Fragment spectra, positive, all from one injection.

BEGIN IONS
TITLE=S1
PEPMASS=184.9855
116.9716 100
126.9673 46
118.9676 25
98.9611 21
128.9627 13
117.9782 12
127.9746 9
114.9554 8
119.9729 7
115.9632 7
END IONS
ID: Reads as inorganic or metal-containing ion. Estimated probability 0.80. RT = 12.2 min

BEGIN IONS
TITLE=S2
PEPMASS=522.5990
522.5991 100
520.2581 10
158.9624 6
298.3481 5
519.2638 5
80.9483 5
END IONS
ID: Ion formula probably C36H76N+. This scan alone may not settle the call. RT = 12.0 min

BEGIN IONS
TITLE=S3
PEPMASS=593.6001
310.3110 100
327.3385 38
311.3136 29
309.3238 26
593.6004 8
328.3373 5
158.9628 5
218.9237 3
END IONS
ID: Candidate ion formulas, none certain: C38H77N2O2+ (score 0.20, explains 49%). RT = 12.0 min

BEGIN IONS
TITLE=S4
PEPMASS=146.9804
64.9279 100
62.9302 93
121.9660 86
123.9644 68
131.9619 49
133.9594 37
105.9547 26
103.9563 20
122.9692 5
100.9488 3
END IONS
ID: Reads as inorganic or metal-containing ion. Estimated probability 0.80. RT = 12.0 min

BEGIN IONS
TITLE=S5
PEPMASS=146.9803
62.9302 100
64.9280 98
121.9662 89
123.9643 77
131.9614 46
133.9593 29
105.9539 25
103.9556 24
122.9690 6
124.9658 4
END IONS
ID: Reads as inorganic or metal-containing ion. Estimated probability 0.80. RT = 12.1 min

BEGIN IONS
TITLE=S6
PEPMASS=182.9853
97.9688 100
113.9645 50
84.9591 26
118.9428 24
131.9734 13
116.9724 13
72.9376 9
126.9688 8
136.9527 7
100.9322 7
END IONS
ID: Reads as inorganic or metal-containing ion. Estimated probability 0.80. RT = 12.5 min

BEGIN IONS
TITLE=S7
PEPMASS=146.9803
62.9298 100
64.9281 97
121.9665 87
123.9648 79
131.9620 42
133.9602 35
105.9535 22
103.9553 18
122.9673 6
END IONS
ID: Reads as inorganic or metal-containing ion. Estimated probability 0.80. RT = 12.0 min

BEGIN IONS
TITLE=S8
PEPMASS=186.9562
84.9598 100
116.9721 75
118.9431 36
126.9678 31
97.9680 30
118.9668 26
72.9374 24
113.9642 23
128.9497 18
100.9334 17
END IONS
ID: Reads as inorganic or metal-containing ion. Estimated probability 0.80. RT = 12.4 min

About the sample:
Source: Acinonyx jubatus
Mass spectrometer: maXis
Run details: material: feces; treatment: diet transition phase 2; method: C18 UHPLC, maXis Q-TOF, positive mode; extract: 50% methanol
Data set: SEED - Cheetah diet / livers necrosis study - Ion Identity Networking
Tags: cheetah, liver, diet, food, fecal
